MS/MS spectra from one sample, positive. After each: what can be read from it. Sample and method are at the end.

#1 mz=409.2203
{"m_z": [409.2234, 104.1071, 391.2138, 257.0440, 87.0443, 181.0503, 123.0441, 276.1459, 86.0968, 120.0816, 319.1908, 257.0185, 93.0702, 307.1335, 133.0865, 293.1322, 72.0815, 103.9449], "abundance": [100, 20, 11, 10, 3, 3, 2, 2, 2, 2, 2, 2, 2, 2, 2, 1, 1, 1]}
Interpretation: Low-mass fragments fit 133.0865 C6H13O3+, 120.0816 C8H10N+, 104.1071 C5H14NO+, 93.0702 C7H9+, 87.0443 C4H7O2+, 86.0968 C5H12N+, 72.0815 C4H10N+. Commonly read as 104.1071 (choline), though other structures fit. No formula scored well. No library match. Retention time: 3.2 min.

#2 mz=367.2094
{"m_z": [367.2100, 349.1997, 309.1677, 251.0900, 309.1309, 251.1256, 349.1612, 165.0528, 160.0456, 138.0321, 89.0597, 109.0652, 182.0585, 310.1358, 83.0498, 211.0945, 93.0692, 95.0492, 133.1010], "abundance": [100, 6, 4, 3, 2, 2, 2, 2, 2, 1, 1, 1, 1, 1, 1, 1, 1, 1, 1], "annotation": ["C18H32NaO6+ precursor", "C18H30NaO5+", "C15H26NaO5+", "C11H16NaO5+", "C14H22NaO6+", "C12H20NaO4+", "", "C7H10NaO3+", "", "C7H6O3+•", "C4H9O2+", "C7H9O+", "C9H10O4+•", "", "C5H7O+", "C9H16NaO4+", "C7H9+", "C6H7O+", "C10H13+"]}
Interpretation: Tentative composition C18H32NaO6+. Estimated probability 0.87. Retention time: 3.1 min.

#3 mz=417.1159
{"m_z": [192.0396, 417.1164, 167.0706, 181.0497, 233.0807, 355.1718, 89.0600, 173.0602, 58.0656, 123.0444, 151.0390, 273.1314, 387.1465, 107.0492, 127.0390, 193.0445, 220.0345, 145.0654, 205.0869, 217.0863, 69.0704, 159.0814, 84.0808, 99.0444, 133.1008, 177.0162, 231.0649, 139.0385, 259.2866, 86.0969, 81.0700, 81.0339, 261.0822, 65.9884, 87.9974, 80.1043], "abundance": [100, 89, 40, 31, 29, 25, 14, 14, 13, 13, 10, 6, 5, 5, 5, 5, 4, 4, 4, 4, 4, 4, 3, 3, 3, 3, 3, 3, 3, 3, 3, 3, 3, 2, 2, 2], "annotation": ["C8H9NaO4+•", "C19H22NaO9+ precursor", "C9H11O3+", "C9H9O4+", "C13H13O4+", "", "C4H9O2+", "C11H9O2+", "", "C7H7O2+", "C8H7O3+", "", "", "C7H7O+", "C6H7O3+", "", "", "C10H9O+", "C12H13O3+", "", "", "", "", "", "", "", "", "", "", "", "", "", "", "", "", ""]}
Interpretation: Tentative composition C19H22NaO9+. A better scan would help confirm this. Estimated probability 0.72. Retention time: 3.1 min.
Chance of each structure for C19H22O9 [M+Na]+: COc1cc(C(O)C(CO)Oc2c(OC)cc(C(=O)O)cc2OC)ccc1O (0.22); none of these (0.78)

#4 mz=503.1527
{"m_z": [89.0598, 133.0860, 503.1544, 87.0443, 177.1124], "abundance": [100, 43, 15, 8, 8], "annotation": ["C4H9O2+", "C6H13O3+", "C23H28NaO11+ precursor", "C4H7O2+", "C8H17O4+"]}
Interpretation: Tentative composition C23H28NaO11+. This ion alone may not settle the call. Estimated probability 0.56. Retention time: 3.1 min.

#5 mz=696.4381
{"m_z": [89.0599, 133.0862, 87.0443, 177.1125, 131.0705, 447.3468, 73.0653, 107.0704, 90.0631, 81.0339, 175.0965], "abundance": [100, 57, 16, 13, 4, 3, 2, 2, 2, 2, 2], "annotation": ["C4H9O2+", "C6H13O3+", "C4H7O2+", "C8H17O4+", "C6H11O3+", "", "", "", "", "", ""]}
Interpretation: Likely HO-PEG15-OH, OCCOCCOCCOCCOCCOCCOCCOCCOCCOCCOCCOCCOCCOCCOCCO (C30H62O16, [M+NH4]+). Likely class: Organooxygen compounds. Estimated probability 0.74. Retention time: 3.2 min.
Chance of each structure for C30H62O16 [M+NH4]+: HO-PEG15-OH, OCCOCCOCCOCCOCCOCCOCCOCCOCCOCCOCCOCCOCCOCCOCCO (0.74); none of these (0.26)

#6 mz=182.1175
{"m_z": [182.1177, 82.0653, 171.0653, 150.0915, 65.0390, 108.0809, 119.0493, 172.0688, 93.0337, 91.0543, 85.0285, 97.0648, 125.0598, 95.0492, 122.0965, 123.0443, 110.0363, 136.0759, 93.0700, 67.0547, 164.0703, 121.1013, 111.0450, 83.0731, 79.0545, 138.0310, 142.0263, 82.0415, 123.0803, 81.0701, 99.0442, 69.0339, 95.0855, 66.0423, 165.0913, 153.0547], "abundance": [100, 63, 36, 23, 19, 19, 17, 15, 14, 13, 13, 13, 13, 13, 12, 9, 9, 9, 8, 8, 8, 7, 7, 7, 6, 6, 6, 6, 5, 5, 5, 4, 4, 4, 4, 4], "annotation": ["C10H16NO2+ precursor", "C5H8N+", "", "C9H12NO+", "C5H5+", "C7H10N+", "C8H7O+", "", "C6H5O+", "C7H7+", "C4H5O2+", "C6H9O+", "C7H9O2+", "C6H7O+", "C8H12N+", "C7H7O2+", "C6H6O2+•", "C8H10NO+", "C7H9+", "C5H7+", "", "C9H13+", "C6H7O2+", "", "C6H7+", "", "", "", "C8H11O+", "C6H9+", "C5H7O2+", "C4H5O+", "C7H11+", "", "C10H13O2+", ""]}
Interpretation: [M+H]+ of C10H15NO2; a weak lead is Methylecgonidine, COC(=O)C1=CCC2CCC1N2C or something close to it. Estimated probability 0.51. Retention time: 3.1 min.
Chance of each structure for C10H15NO2 [M+H]+: Methylecgonidine, COC(=O)C1=CCC2CCC1N2C (0.22); none of these (0.78)

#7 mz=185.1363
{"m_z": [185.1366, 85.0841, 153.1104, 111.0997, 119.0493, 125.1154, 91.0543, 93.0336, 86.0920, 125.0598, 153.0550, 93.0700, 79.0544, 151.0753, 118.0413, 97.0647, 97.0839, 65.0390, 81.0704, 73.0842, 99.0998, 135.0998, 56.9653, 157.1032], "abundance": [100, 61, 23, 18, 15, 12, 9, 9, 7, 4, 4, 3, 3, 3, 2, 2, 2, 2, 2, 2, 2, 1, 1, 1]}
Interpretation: Precursor loses CH4O to 153.1104, C2H4O2 to 125.1154. No formula scored well. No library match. Retention time: 3.1 min.

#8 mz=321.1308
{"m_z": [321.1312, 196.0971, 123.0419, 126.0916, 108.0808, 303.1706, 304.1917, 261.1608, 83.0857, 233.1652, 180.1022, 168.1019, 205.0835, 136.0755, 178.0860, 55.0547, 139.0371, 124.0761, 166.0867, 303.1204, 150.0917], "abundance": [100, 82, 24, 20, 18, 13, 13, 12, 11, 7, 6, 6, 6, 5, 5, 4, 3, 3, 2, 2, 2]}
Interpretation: The ion is C15H22NaO6+. A better scan would help confirm this. Retention time: 3.1 min.

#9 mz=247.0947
{"m_z": [247.0953, 217.0865, 159.0808, 187.0757, 131.0858, 157.0651, 215.0706, 144.0572, 219.1020, 150.0667, 129.0701, 156.0568, 218.0913, 202.0630, 141.0702, 175.0759, 145.0643, 124.0872, 169.0763, 160.0839, 172.0523, 169.0651, 91.0543, 204.0779, 187.1117, 55.0183, 189.0905, 185.0597, 229.1228, 184.0522, 188.0795, 158.0724, 105.0701, 161.0966, 232.0733, 186.0675], "abundance": [100, 93, 63, 62, 32, 14, 13, 11, 10, 10, 9, 9, 9, 9, 8, 4, 4, 4, 4, 4, 4, 4, 3, 3, 3, 3, 3, 3, 3, 3, 3, 3, 3, 2, 2, 2], "annotation": ["C12H16NaO4+ precursor", "", "C11H11O+", "C12H11O2+", "C10H11+", "C11H9O+", "", "C10H8O+•", "", "", "C10H9+", "", "", "", "C11H9+", "C11H11O2+", "C10H9O+", "", "", "", "", "", "", "", "", "", "", "", "", "", "", "", "", "", "", ""]}
Interpretation: Tentative composition C12H16NaO4+. This ion alone may not settle the call. Estimated probability 0.87. Retention time: 3.2 min.

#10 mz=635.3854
{"m_z": [89.0599, 133.0861, 87.0443, 177.1126, 131.0703, 447.3492, 90.0632], "abundance": [100, 52, 15, 10, 3, 3, 3], "annotation": ["C4H9O2+", "C6H13O3+", "C4H7O2+", "C8H17O4+", "", "", ""]}
Interpretation: Likely HO-PEG14-OH, OCCOCCOCCOCCOCCOCCOCCOCCOCCOCCOCCOCCOCCOCCO or a close isomer (C28H58O15, [M+H]+). Estimated probability 0.81. Retention time: 3.1 min.
Chance of each structure for C28H58O15 [M+H]+: HO-PEG14-OH, OCCOCCOCCOCCOCCOCCOCCOCCOCCOCCOCCOCCOCCOCCO (0.42); none of these (0.58)

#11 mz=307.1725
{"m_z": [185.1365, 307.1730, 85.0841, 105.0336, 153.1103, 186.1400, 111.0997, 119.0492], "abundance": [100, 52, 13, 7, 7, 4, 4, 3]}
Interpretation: Formula candidates: C18H27O2S+ (score 0.56, explains 65%). If right, neutral C18H26O2S, [M+H]+. Assuming C18H27O2S+: fragments: 185.1365 C11H21S+, 105.0336 C7H5O+. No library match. Retention time: 3.1 min.

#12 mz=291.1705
{"m_z": [126.0915, 83.0857, 166.0864, 55.0548, 139.0391, 205.1228, 163.1124, 168.1026, 145.1017, 123.0440, 93.0699, 99.0442, 138.0913, 273.1850, 95.0858, 109.0650, 136.0622, 161.0967, 107.0856, 136.0759, 97.0649, 189.1277, 71.0495, 149.0964, 152.0708, 119.0857, 121.0649, 175.1115, 123.0806, 95.0493, 121.1015], "abundance": [100, 63, 30, 23, 7, 7, 7, 7, 7, 6, 6, 6, 5, 5, 5, 5, 3, 3, 3, 3, 3, 3, 2, 2, 2, 2, 2, 2, 2, 2, 2], "annotation": ["C7H12NO+", "C6H11+", "C9H12NO2+", "C4H7+", "C7H7O3+", "C13H17O2+", "C11H15O+", "C9H14NO2+", "C11H13+", "C7H7O2+", "C7H9+", "C5H7O2+", "C8H12NO+", "", "C7H11+", "C7H9O+", "", "", "", "", "", "", "", "", "", "", "", "", "", "", ""]}
Interpretation: Tentative composition C16H23N2O3+. Estimated probability 0.68. Retention time: 3.1 min.

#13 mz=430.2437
{"m_z": [216.1234, 123.1170, 159.0658, 430.2477, 305.1248, 273.1240, 81.0700, 115.0391, 89.0601, 123.0438, 84.0809, 151.0390, 102.0913, 99.0440, 176.0918, 181.0496, 242.1398, 87.0440, 203.0695, 86.0965, 93.0698, 113.0209], "abundance": [100, 29, 26, 23, 18, 14, 13, 12, 12, 11, 8, 6, 5, 5, 4, 4, 4, 4, 3, 3, 3, 3], "annotation": ["C10H18NO4+", "C9H15+", "C7H11O4+", "C21H36NO8+ precursor", "C13H21O8+", "", "C6H9+", "C5H7O3+", "C4H9O2+", "C7H7O2+", "C5H10N+ tetrahydropyridinium (piperidine type)", "C8H7O3+", "C5H12NO+", "C5H7O2+", "C7H14NO4+", "", "", "", "", "", "", ""]}
Interpretation: Likely COC(=O)CCC(=O)OCCN1C(C)(C)CC(OC(=O)CCC(=O)OC)CC1(C)C (C21H35NO8, [M+H]+). Estimated probability 0.75. Retention time: 3.1 min.
Chance of each structure for C21H35NO8 [M+H]+: COC(=O)CCC(=O)OCCN1C(C)(C)CC(OC(=O)CCC(=O)OC)CC1(C)C (0.75); none of these (0.25)

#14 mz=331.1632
{"m_z": [331.1633, 137.0602, 139.0395, 181.0495, 175.0646, 267.1604, 123.0441, 271.0966, 253.0881, 151.0752, 121.0291, 149.0603, 123.0809, 151.0393, 255.1036, 242.0883, 69.0339, 313.1089, 159.0808, 221.0715, 133.0649, 70.0653, 89.0598, 312.2538, 73.0286, 179.0334, 121.0646, 183.0793, 91.0546, 209.1179, 285.1109, 107.0857, 93.0698, 158.1178, 163.1122, 321.0980], "abundance": [100, 27, 16, 13, 13, 13, 6, 6, 6, 6, 5, 5, 5, 5, 5, 4, 4, 4, 4, 4, 4, 4, 4, 4, 4, 4, 4, 4, 4, 4, 4, 4, 4, 3, 3, 3], "annotation": ["C16H24N2NaO4+ precursor", "C8H9O2+", "C7H7O3+", "C9H9O4+", "", "C15H23O4+", "C7H7O2+", "", "", "C9H11O2+", "C7H5O2+", "C9H9O2+", "C8H11O+", "C8H7O3+", "", "", "C4H5O+", "", "C11H11O+", "", "C9H9O+", "C4H8N+", "", "", "C3H5O2+", "C9H7O4+", "C8H9O+", "C11H12NaO+", "C7H7+", "C12H17O3+", "C15H18NaO4+", "C8H11+", "C7H9+", "C8H16NO2+", "C11H15O+", ""]}
Interpretation: Tentative composition C16H24N2NaO4+. Estimated probability 0.59. Retention time: 3.1 min.

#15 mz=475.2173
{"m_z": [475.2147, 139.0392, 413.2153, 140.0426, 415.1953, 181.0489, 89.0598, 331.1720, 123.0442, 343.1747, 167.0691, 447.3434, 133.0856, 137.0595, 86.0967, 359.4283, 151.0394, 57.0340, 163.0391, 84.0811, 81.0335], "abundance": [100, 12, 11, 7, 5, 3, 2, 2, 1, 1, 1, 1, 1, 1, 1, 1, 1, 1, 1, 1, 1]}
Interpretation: Precursor loses C5H8O4 to 343.1747. Low-mass fragments fit 139.0392 C7H7O3+, 123.0442 C7H7O2+, 89.0598 C4H9O2+, 86.0967 C5H12N+, 84.0811 C5H10N+, 81.0335 C5H5O+, 57.0340 C3H5O+. Commonly read as 89.0598 (polyethylene glycol unit), though other structures fit. No formula scored well. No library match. Retention time: 3.1 min.

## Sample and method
Sample origin: Homo sapiens
MS platform: Q Exactive
Method: C18 RP-UHPLC Q Exactive positive
Swab type: S2
Material: feces
Extract: 90% ethanol
Study: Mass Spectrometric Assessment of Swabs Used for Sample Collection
